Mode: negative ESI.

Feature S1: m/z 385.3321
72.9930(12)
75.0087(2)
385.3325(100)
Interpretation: C23H45O4-; most likely C23H46O4 as [M-H]-. No structure assigned. Confidence 0.99.
Peaks:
  385.3325 precursor
  75.0087 C2H3O3-
  72.9930 C2HO3-
Possible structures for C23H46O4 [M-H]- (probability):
  CCCCCCCCCCCCCCCCCCCCC(O)C(O)C(=O)O (in silico): 0.14
  CC(C)CCCC(C)CCCC(C)CCCC(C)CCC(O)C(O)C(=O)O (in silico): 0.05
  something else: 0.81

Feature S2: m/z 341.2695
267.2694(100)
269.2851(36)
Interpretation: C20H37O4-; most likely C20H38O4 as [M-H]-. No structure assigned. Confidence 0.99.
Peaks:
  269.2851 C18H37O- (C2O3 lost)
  267.2694 C18H35O- (C2H2O3 lost)
Possible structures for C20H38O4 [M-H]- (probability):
  2-octadecoxy-2-oxoacetic acid, CCCCCCCCCCCCCCCCCCOC(=O)C(=O)O: 0.49
  something else: 0.51

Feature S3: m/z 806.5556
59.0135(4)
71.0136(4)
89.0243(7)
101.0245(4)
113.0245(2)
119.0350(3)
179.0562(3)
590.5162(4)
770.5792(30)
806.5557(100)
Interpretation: Likely the lipid HexCer 37:2;O4 (C43H81NO10, [M+Cl]-). Another ion of the same compound would help confirm this. Confidence 0.76.
Peaks:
  806.5557 precursor
  770.5792 C43H80NO10- (HCl lost)
  590.5162 C37H68NO4-
  179.0562 C6H11O6-
  119.0350 C4H7O4-
  113.0245 C5H5O3-
  101.0245 C4H5O3-
  89.0243 C3H5O3-
  71.0136 C3H3O2-
  59.0135 C2H3O2-

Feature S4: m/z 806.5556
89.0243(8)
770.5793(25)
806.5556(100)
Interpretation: Likely the lipid HexCer 37:2;O4 (C43H81NO10, [M+Cl]-). Another ion of the same compound would help confirm this. Confidence 0.76.
Peaks:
  806.5556 precursor
  770.5793 C43H80NO10- (HCl lost)
  89.0243 C3H5O3-

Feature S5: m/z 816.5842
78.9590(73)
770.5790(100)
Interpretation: Ion formula C44H82NO12-; adduct and structure open. A better scan would help confirm this. Confidence 0.92.
Peaks:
  770.5790 C43H80NO10- (CH2O2 lost)

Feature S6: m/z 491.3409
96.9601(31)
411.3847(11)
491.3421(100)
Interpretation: Ion formula C26H51O6S-; adduct and structure open. Confidence 0.98.
Peaks:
  491.3421 precursor
  411.3847 C26H51O3- (SO3 lost)
  96.9601 HO4S-

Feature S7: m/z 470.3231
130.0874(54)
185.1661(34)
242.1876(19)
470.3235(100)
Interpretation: C24H44N3O6-; most likely C24H45N3O6 as [M-H]-. No structure assigned. A better scan would help confirm this. Confidence 0.90.
Peaks:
  470.3235 precursor
  242.1876 C12H24N3O2-
  185.1661 C10H21N2O-
  130.0874 C6H12NO2-

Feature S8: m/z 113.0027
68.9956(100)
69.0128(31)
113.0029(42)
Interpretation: Reads as inorganic or metal-containing ion. A better scan would help confirm this. Confidence 0.78.

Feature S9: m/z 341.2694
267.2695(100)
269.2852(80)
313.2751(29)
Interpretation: C20H37O4-; most likely C20H38O4 as [M-H]-. No structure assigned. Confidence 0.99.
Peaks:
  313.2751 C19H37O3- (CO lost)
  269.2852 C18H37O- (C2O3 lost)
  267.2695 C18H35O- (C2H2O3 lost)
Possible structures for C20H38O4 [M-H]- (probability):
  2-octadecoxy-2-oxoacetic acid, CCCCCCCCCCCCCCCCCCOC(=O)C(=O)O: 0.49
  something else: 0.51

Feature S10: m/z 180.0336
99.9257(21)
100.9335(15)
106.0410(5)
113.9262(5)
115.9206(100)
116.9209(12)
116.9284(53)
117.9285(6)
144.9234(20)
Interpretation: Reads as inorganic or metal-containing ion. Confidence 0.80.

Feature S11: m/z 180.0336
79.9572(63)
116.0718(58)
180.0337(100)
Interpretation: C5H10NO4S-; most likely C5H11NO4S as [M-H]-. No structure assigned. Confidence 0.99.
Peaks:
  180.0337 precursor
  116.0718 C5H10NO2- (O2S lost)
Possible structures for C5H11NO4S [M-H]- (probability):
  CC(C)C(N)C(=O)S(=O)(=O)O (in silico): 0.15
  diethylamino(oxo)methanesulfonic acid, CCN(CC)C(=O)S(=O)(=O)O: 0.06
  Acamprosate, CC(=O)NCCCS(=O)(=O)O: 0.04
  2-(propanoylamino)ethanesulfonic acid, CCC(=O)NCCS(=O)(=O)O: 0.03
  something else: 0.72

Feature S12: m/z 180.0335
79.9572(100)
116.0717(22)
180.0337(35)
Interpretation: C5H10NO4S-; most likely C5H11NO4S as [M-H]-. No structure assigned. Confidence 0.99.
Peaks:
  180.0337 precursor
  116.0717 C5H10NO2- (O2S lost)
Possible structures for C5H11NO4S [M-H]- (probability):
  CC(C)C(N)C(=O)S(=O)(=O)O (in silico): 0.15
  diethylamino(oxo)methanesulfonic acid, CCN(CC)C(=O)S(=O)(=O)O: 0.06
  Acamprosate, CC(=O)NCCCS(=O)(=O)O: 0.04
  2-(propanoylamino)ethanesulfonic acid, CCC(=O)NCCS(=O)(=O)O: 0.03
  something else: 0.72

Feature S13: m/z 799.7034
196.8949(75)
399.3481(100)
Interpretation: Tentative composition C48H95O8-. Confidence 0.87.
Peaks:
  399.3481 C24H47O4-

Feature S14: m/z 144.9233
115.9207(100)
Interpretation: Reads as inorganic or metal-containing ion. Confidence 0.80.

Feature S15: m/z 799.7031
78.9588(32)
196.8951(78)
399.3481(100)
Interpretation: Tentative composition C48H95O8-. Much of the strong signal is not assigned to this ion.

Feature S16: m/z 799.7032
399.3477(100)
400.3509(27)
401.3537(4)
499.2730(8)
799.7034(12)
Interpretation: Tentative composition C48H95O8-. A better scan would help confirm this. Confidence 0.85.
Peaks:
  799.7034 precursor
  399.3477 C24H47O4-

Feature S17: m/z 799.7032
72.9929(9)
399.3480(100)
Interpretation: Tentative composition C48H95O8-. Confidence 0.87.
Peaks:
  399.3480 C24H47O4-
  72.9929 C2HO3-

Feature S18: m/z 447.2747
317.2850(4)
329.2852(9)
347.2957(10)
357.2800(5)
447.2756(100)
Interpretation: C26H39O6-; most likely C26H40O6 as [M-H]-. No structure assigned. Confidence 0.89.
Peaks:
  447.2756 precursor
  357.2800 C24H37O2- (C2H2O4 lost)
  347.2957 C23H39O2- (C3O4 lost)
  329.2852 C23H37O- (C3H2O5 lost)
  317.2850 C22H37O- (C4H2O5 lost)
Possible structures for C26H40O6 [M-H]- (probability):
  CC1=C(CCCCCCCCCCCCCCCCC2=C(C)C(O)OC2=O)C(=O)OC1=O (in silico): 0.06
  CC(CCC(=O)O)C1CCC2C3CCC4CC(OC=O)CCC4(C)C3CC(OC=O)C12C: 0.05
  CC(CCC(=O)O)C1CCC2C3C(OC=O)CC4CC(OC=O)CCC4(C)C3CCC12C: 0.03
  CC1(CCO)CCCC2(C)C1CCC1(C)C3CC(C4=CC(=O)OC4O)OC(O)C3CCC12 (in silico): 0.03
  something else: 0.83

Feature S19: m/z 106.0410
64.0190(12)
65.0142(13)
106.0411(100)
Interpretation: C5H4N3-; most likely C5H5N3 as [M-H]-. No structure assigned. Confidence 0.98.
Peaks:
  106.0411 precursor
  65.0142 C3HN2- (C2H3N lost)
  64.0190 C4H2N- (CH2N2 lost)
Possible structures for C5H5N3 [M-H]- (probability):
  2-(1-aminoethylidene)propanedinitrile, CC(N)=C(C#N)C#N: 0.06
  CC(CC#N)=NC#N (in silico): 0.05
  something else: 0.89

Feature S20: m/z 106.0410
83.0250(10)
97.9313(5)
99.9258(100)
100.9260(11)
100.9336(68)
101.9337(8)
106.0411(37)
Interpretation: Ion formula C5H4N3-; adduct and structure open. A better scan would help confirm this. Much of the strong signal is not assigned to this ion.

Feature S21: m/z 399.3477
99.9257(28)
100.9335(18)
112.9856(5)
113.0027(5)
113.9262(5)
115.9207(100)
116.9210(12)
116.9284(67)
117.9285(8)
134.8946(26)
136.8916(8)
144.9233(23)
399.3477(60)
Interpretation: Ion formula C24H47O4-; adduct and structure open. A better scan would help confirm this. Much of the strong signal is not assigned to this ion.

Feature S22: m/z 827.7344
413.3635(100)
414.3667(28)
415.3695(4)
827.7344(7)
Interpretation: Tentative composition C50H99O8-. A better scan would help confirm this. Confidence 0.85.
Peaks:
  827.7344 precursor
  413.3635 C25H49O4-

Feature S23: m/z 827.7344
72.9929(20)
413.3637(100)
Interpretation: Tentative composition C50H99O8-. Confidence 0.87.
Peaks:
  413.3637 C25H49O4-
  72.9929 C2HO3-

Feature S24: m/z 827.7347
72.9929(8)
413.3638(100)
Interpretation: Tentative composition C50H99O8-. Confidence 0.87.
Peaks:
  413.3638 C25H49O4-
  72.9929 C2HO3-

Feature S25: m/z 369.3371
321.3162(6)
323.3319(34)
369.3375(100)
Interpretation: Ion formula C23H45O3-; adduct and structure open. Confidence 1.00.
Peaks:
  369.3375 precursor
  323.3319 C22H43O- (CH2O2 lost)
  321.3162 C22H41O- (CH4O2 lost)
